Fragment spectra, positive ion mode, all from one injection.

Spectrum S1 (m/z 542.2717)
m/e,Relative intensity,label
70.0657,69,C4H8N+
72.0815,66,C4H10N+
74.0606,273,C3H8NO+
84.0813,135,C5H10N+
86.0969,241,C5H12N+
99.0442,43,C5H7O2+
117.0548,124,C5H9O3+
132.0656,113,C5H10NO3+
140.0695,43,
187.1440,228,C9H19N2O2+
200.0920,50,C9H14NO4+
215.1387,63,C10H19N2O3+
218.1020,68,C9H16NO5+
236.1129,1000,C9H18NO6+
331.1863,78,C15H27N2O6+
349.1968,360,C15H29N2O7+
350.2032,41,
377.1928,133,C16H29N2O8+
Call: C25H40N3O10+; most likely C25H39N3O10 as [M+H]+. No structure assigned. (p = 0.89). Eluted at 2.8 min.
Chance of each structure for C25H39N3O10 [M+H]+: CC(C)CC(NC(=O)C(NCC(=O)C(O)C(O)C(O)CO)C(C)O)C(=O)NC(Cc1ccccc1)C(=O)O (in silico), p=0.07; CCC(C)C(NC(=O)C(NCC(=O)C(O)C(O)C(O)CO)C(C)O)C(=O)NC(Cc1ccccc1)C(=O)O (in silico), p=0.05; other, p=0.88

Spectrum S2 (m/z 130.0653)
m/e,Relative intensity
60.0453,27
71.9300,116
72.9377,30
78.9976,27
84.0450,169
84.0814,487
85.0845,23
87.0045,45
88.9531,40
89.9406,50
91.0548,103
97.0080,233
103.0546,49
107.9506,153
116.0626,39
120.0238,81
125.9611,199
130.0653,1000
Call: Ion formula probably C9H8N+. This scan alone may not settle the call. Some main peaks are unassigned, so the spectrum may be mixed. Eluted at 2.8 min.

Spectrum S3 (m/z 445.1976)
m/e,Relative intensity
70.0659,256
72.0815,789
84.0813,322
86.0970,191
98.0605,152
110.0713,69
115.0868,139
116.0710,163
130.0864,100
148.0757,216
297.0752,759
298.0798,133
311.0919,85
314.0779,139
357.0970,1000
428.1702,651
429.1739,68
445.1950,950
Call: By mass alone: 130.0864 C6H12NO2+, 116.0710 C5H10NO2+, 115.0868 C5H11N2O+, 110.0713 C5H8N3+, 98.0605 C5H8NO+, 86.0970 C5H12N+, 84.0813 C5H10N+, 72.0815 C4H10N+. Tentative formulas, best first: C23H29N2O7+ (score 0.50, explains 81%). Eluted at 2.8 min.

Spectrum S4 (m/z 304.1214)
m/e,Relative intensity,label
70.0659,147,C4H8N+
72.0815,154,C4H10N+
84.0814,431,C5H10N+
85.0113,228,C4H5S+
93.0703,404,C7H9+
127.0578,267,C7H11S+
146.0272,704,C5H8NO2S+
151.0576,152,C9H11S+
158.0271,278,C6H8NO2S+
180.1018,163,C10H14NO2+
182.1180,166,C10H16NO2+
199.0794,308,C10H15O2S+
204.0324,158,C7H10NO4S+
216.0330,194,C8H10NO4S+ (loss of C5H12O)
226.0891,348,C11H16NO2S+ (loss of C2H6O3)
240.1056,243,C12H18NO2S+ (loss of CH2O2 + H2O)
286.1103,693,C13H20NO4S+ (loss of H2O)
304.1201,1000,C13H22NO5S+ precursor
Call: C13H22NO5S+; most likely C13H21NO5S as [M+H]+. No structure assigned. (p = 0.81). Eluted at 2.8 min.

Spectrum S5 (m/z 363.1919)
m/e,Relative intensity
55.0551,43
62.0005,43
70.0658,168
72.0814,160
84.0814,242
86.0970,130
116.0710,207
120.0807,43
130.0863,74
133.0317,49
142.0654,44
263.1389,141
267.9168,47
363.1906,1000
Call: By mass alone: 142.0654 C10H8N+, 130.0863 C6H12NO2+, 120.0807 C8H10N+, 116.0710 C5H10NO2+, 86.0970 C5H12N+, 84.0814 C5H10N+, 72.0814 C4H10N+, 70.0658 C4H8N+. Tentative formulas, best first: C19H27N2O5+ (score 0.32, explains 84%). Eluted at 2.8 min.

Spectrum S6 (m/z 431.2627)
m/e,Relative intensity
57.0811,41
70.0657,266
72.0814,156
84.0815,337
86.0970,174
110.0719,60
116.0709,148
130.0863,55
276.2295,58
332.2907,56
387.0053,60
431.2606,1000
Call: By mass alone: 130.0863 C6H12NO2+, 116.0709 C5H10NO2+, 110.0719 C5H8N3+, 86.0970 C5H12N+, 84.0815 C5H10N+, 72.0814 C4H10N+, 70.0657 C4H8N+. Eluted at 2.8 min.

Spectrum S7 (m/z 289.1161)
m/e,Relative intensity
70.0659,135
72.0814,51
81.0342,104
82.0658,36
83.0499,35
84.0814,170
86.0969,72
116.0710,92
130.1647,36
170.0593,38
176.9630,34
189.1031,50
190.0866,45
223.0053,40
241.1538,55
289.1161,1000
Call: By mass alone: 116.0710 C5H10NO2+, 86.0969 C5H12N+, 84.0814 C5H10N+, 83.0499 C5H7O+, 82.0658 C5H8N+, 81.0342 C5H5O+, 72.0814 C4H10N+. Eluted at 2.9 min.

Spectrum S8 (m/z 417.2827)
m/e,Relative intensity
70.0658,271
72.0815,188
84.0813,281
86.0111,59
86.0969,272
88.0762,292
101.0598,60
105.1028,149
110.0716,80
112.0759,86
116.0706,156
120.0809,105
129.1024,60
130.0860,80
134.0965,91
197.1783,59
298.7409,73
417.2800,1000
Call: By mass alone: 134.0965 C9H12N+, 129.1024 C6H13N2O+, 120.0809 C8H10N+, 116.0706 C5H10NO2+, 112.0759 C6H10NO+, 110.0716 C5H8N3+, 105.1028 C4H13N2O+, 101.0598 C5H9O2+, 88.0762 C4H10NO+, 86.0969 C5H12N+, 84.0813 C5H10N+, 72.0815 C4H10N+, 70.0658 C4H8N+. Eluted at 2.9 min.

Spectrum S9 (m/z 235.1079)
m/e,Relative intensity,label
84.0812,52,C5H10N+
96.0814,17,
146.0958,17,
147.0912,142,C9H11N2+ (loss of C3H4O3)
161.1072,34,C10H13N2+ (loss of C2H2O3)
171.1181,16,
173.0704,41,C10H9N2O+ (loss of C2H6O2)
189.1020,147,C11H13N2O+ (loss of CH2O2)
191.0814,579,C10H11N2O2+ (loss of C2H4O)
192.0840,26,
207.1129,19,
217.0970,807,C12H13N2O2+ (loss of H2O)
218.0998,46,
235.1073,1000,C12H15N2O3+ precursor
Call: Tentatively 4-(2-hydroxyethyl)-6,7-dimethyl-1H-quinoxaline-2,3-dione, Cc1cc2[nH]c(=O)c(=O)n(CCO)c2cc1C (C12H14N2O3, [M+H]+). (p = 0.56). Eluted at 2.9 min.
Chance of each structure for C12H14N2O3 [M+H]+: 4-(2-hydroxyethyl)-6,7-dimethyl-1H-quinoxaline-2,3-dione, Cc1cc2[nH]c(=O)c(=O)n(CCO)c2cc1C, p=0.56; other, p=0.44

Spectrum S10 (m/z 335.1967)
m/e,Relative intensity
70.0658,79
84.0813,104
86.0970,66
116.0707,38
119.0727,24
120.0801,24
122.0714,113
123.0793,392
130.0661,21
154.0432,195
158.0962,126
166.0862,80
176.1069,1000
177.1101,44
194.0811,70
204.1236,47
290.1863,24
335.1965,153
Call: By mass alone: 158.0962 C11H12N+, 122.0714 C6H8N3+, 86.0970 C5H12N+, 84.0813 C5H10N+, 70.0658 C4H8N+. Eluted at 2.9 min.

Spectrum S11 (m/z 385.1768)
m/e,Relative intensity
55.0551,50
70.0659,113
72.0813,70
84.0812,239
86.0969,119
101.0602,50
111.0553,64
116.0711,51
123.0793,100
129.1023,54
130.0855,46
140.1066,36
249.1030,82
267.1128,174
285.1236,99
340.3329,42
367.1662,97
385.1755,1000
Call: Losses from the precursor: H2O to 367.1662. By mass alone: 129.1023 C6H13N2O+, 116.0711 C5H10NO2+, 111.0553 C5H7N2O+, 101.0602 C5H9O2+, 86.0969 C5H12N+, 84.0812 C5H10N+, 72.0813 C4H10N+, 70.0659 C4H8N+. Eluted at 2.9 min.

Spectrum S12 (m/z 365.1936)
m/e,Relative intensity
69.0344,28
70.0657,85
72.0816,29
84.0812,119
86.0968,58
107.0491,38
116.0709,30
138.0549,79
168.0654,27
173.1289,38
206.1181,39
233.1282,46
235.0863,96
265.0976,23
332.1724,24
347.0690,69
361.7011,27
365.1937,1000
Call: By mass alone: 173.1289 C8H17N2O2+, 138.0549 C7H8NO2+, 116.0709 C5H10NO2+, 107.0491 C7H7O+, 86.0968 C5H12N+, 84.0812 C5H10N+, 70.0657 C4H8N+. Eluted at 2.9 min.

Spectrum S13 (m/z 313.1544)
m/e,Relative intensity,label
70.0657,50,C4H8N+
84.0447,34,
84.0813,150,C5H10N+
86.0969,38,
107.0497,115,C7H7O+
120.0810,1000,C8H10N+
123.0441,226,C7H7O2+
126.0549,53,C6H8NO2+
130.0639,31,
145.0642,61,C10H9O+
166.0865,116,C9H12NO2+
188.0708,43,C11H10NO2+
243.0648,71,
277.0861,80,
295.0977,112,
295.1509,52,
296.1008,33,
313.1587,154,C18H21N2O3+ precursor
Call: Likely Phe-Phe, NC(Cc1ccccc1)C(=O)NC(Cc1ccccc1)C(=O)O or a close isomer (C18H20N2O3, [M+H]+). (p = 0.85). Eluted at 2.9 min.
Chance of each structure for C18H20N2O3 [M+H]+: Phe-Phe, NC(Cc1ccccc1)C(=O)NC(Cc1ccccc1)C(=O)O, p=0.85; other, p=0.15

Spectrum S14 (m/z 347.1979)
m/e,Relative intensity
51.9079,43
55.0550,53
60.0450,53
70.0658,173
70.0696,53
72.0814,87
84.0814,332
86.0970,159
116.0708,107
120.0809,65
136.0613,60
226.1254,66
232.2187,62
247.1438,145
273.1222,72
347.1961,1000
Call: By mass alone: 120.0809 C8H10N+, 116.0708 C5H10NO2+, 86.0970 C5H12N+, 84.0814 C5H10N+, 72.0814 C4H10N+, 70.0658 C4H8N+, 60.0450 C2H6NO+. Eluted at 2.9 min.

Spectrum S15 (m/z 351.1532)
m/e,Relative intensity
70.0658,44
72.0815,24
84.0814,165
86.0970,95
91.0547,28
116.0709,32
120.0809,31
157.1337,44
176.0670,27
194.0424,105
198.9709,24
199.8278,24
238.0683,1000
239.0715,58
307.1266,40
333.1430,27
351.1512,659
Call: By mass alone: 86.0970 C5H12N+, 84.0814 C5H10N+. Tentative formulas, best first: C15H24N2NaO6+ (score 0.10, explains 80%). Eluted at 2.9 min.

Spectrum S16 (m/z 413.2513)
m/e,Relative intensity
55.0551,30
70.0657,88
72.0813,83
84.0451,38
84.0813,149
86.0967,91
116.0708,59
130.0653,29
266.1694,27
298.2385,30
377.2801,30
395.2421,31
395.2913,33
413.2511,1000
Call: Losses from the precursor: H2O to 395.2421. By mass alone: 130.0653 C9H8N+, 116.0708 C5H10NO2+, 86.0967 C5H12N+, 84.0813 C5H10N+, 84.0451 C4H6NO+, 72.0813 C4H10N+, 70.0657 C4H8N+. Eluted at 2.9 min.

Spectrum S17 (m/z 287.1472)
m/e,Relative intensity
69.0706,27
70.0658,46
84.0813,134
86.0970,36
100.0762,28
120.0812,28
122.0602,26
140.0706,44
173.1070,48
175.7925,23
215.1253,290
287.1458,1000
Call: By mass alone: 173.1070 C11H13N2+, 140.0706 C7H10NO2+, 122.0602 C7H8NO+, 120.0812 C8H10N+, 100.0762 C5H10NO+, 86.0970 C5H12N+, 84.0813 C5H10N+, 70.0658 C4H8N+, 69.0706 C5H9+. Eluted at 2.9 min.

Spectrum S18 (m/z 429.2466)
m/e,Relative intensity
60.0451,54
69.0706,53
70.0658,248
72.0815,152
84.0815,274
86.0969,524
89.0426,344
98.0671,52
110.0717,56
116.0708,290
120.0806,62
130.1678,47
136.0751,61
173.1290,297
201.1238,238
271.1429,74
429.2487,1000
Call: By mass alone: 173.1290 C8H17N2O2+, 120.0806 C8H10N+, 116.0708 C5H10NO2+, 110.0717 C5H8N3+, 86.0969 C5H12N+, 84.0815 C5H10N+, 72.0815 C4H10N+, 70.0658 C4H8N+, 69.0706 C5H9+, 60.0451 C2H6NO+. Eluted at 2.9 min.

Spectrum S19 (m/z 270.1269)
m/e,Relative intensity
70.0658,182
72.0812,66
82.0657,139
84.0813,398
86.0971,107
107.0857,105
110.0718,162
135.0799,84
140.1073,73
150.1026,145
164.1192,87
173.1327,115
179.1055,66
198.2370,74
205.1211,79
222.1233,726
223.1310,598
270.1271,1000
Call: Losses from the precursor: CH4S to 222.1233. By mass alone: 173.1327 C13H17+, 150.1026 C8H12N3+, 140.1073 C8H14NO+, 110.0718 C5H8N3+, 107.0857 C8H11+, 86.0971 C5H12N+, 84.0813 C5H10N+, 82.0657 C5H8N+, 72.0812 C4H10N+, 70.0658 C4H8N+. Eluted at 2.9 min.

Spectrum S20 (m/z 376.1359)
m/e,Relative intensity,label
56.0502,30,C3H6N+
61.0112,32,
70.0296,34,C3H4NO+
70.0658,172,C4H8N+
72.0812,60,C4H10N+
84.0813,226,C5H10N+
86.0969,153,C5H12N+
116.0707,148,C5H10NO2+
133.0318,51,
140.0686,56,C5H11NNaO2+
216.1222,42,
376.1368,1000,C17H23NNaO7+ precursor
Call: Ion formula probably C17H23NNaO7+. This ion alone may not settle the call. (p = 0.70). Eluted at 2.9 min.

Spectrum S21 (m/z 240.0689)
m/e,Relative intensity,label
82.0658,22,
83.0134,131,C4H3O2+
94.0656,49,C6H8N+
101.0060,21,
103.0216,33,
110.0604,63,C6H8NO+
118.0653,45,C8H8N+
120.0810,413,C8H10N+
131.0162,273,C5H7O2S+
134.0965,43,C9H12N+
146.0599,38,
164.0705,1000,C9H10NO2+ (loss of C2H4OS)
165.0740,46,
166.0685,84,C9H12NS+ (loss of C2H2O3)
178.0862,56,C10H12NO2+ (loss of CH2OS)
192.0654,125,C10H10NO3+ (loss of CH4S)
212.0739,275,C10H14NO2S+ (loss of CO)
240.0688,257,C11H14NO3S+ precursor
Call: Ion formula probably C11H14NO3S+. (p = 0.58). Eluted at 3.0 min.
Chance of each structure for C11H13NO3S [M+H]+: CSCCC1C(=O)OCc2ccc(C=O)n21, p=0.10; other, p=0.90

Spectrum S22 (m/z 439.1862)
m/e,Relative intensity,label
70.0659,82,C4H8N+
72.0814,316,C4H10N+
84.0813,43,C5H10N+
86.0970,50,C5H12N+
116.0706,42,C5H10NO2+
152.0702,37,
201.0545,1000,C12H9O3+
202.0585,36,
256.0602,763,C14H10NO4+
257.0630,57,
291.0648,128,C18H11O4+
298.1068,262,C17H16NO4+
315.1329,76,
323.0911,438,C19H15O5+
324.0940,36,
422.1597,391,C24H24NO6+ (loss of NH3)
423.1624,48,
439.1864,795,C24H27N2O6+ precursor
Call: C24H27N2O6+; most likely C24H26N2O6 as [M+H]+. No structure assigned. (p = 0.87). Eluted at 3.0 min.

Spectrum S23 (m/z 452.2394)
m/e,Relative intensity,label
70.0658,61,C4H8N+
72.0815,28,
84.0813,72,C5H10N+
86.0970,304,C5H12N+
100.0761,413,C5H10NO+
116.0708,78,C5H10NO2+
120.0806,25,
128.0704,30,
146.0811,1000,C6H12NO3+
156.0656,78,C7H10NO3+
166.0861,33,
173.0918,33,
213.1597,53,C11H21N2O2+
241.1534,34,
259.1650,422,C12H23N2O4+
260.1679,30,
269.1500,23,
287.1595,98,
Call: C22H34N3O7+; most likely C22H33N3O7 as [M+H]+. No structure assigned. (p = 0.90). Eluted at 3.0 min.

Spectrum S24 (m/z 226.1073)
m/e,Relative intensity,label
55.0550,203,C4H7+
70.0656,90,C4H8N+
83.0499,98,C5H7O+
84.0814,155,C5H10N+
101.0603,387,C5H9O2+
110.0715,53,
126.0550,606,C6H8NO2+
126.1276,63,C8H16N+ (loss of C3O4)
133.0312,55,
142.9400,38,
152.0708,110,C8H10NO2+ (loss of C3H6O2)
163.0756,64,C10H11O2+ (loss of CH5NO2)
164.1071,59,C10H14NO+ (loss of CH2O3)
180.1017,86,C10H14NO2+ (loss of CH2O2)
189.0424,40,
204.0705,43,
209.1094,46,
226.1071,1000,C11H16NO4+ precursor
Call: C11H16NO4+; most likely C11H15NO4 as [M+H]+. No structure assigned. (p = 0.71). Eluted at 3.0 min.

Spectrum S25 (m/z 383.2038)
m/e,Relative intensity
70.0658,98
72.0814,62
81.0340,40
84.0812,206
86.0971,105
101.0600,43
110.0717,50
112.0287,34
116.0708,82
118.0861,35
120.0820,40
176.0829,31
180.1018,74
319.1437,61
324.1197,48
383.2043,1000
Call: By mass alone: 118.0861 C5H12NO2+, 116.0708 C5H10NO2+, 110.0717 C5H8N3+, 101.0600 C5H9O2+, 86.0971 C5H12N+, 84.0812 C5H10N+, 81.0340 C5H5O+, 72.0814 C4H10N+, 70.0658 C4H8N+. Tentative formulas, best first: C16H27N6O5+ (score 0.12, explains 77%). Eluted at 3.0 min.

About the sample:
Organism: Rattus norvegicus
Mass spectrometer: Q Exactive
Preparation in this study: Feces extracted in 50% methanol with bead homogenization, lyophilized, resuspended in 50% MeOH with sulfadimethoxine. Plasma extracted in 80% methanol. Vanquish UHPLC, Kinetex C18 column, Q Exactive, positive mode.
Run details: extract: methanol-water methanol-water (1:1); time: time point 1; latitude and longitude as deposited: 42.06 N, 87.67 W; strain: Sprague Dawley; treatment: prebiotic diet (GOS and polydextrose); method: C18 reverse phase, positive mode, Q Exactive; material: feces
Data set: ONR Primary - Stool and Plasma
Tags: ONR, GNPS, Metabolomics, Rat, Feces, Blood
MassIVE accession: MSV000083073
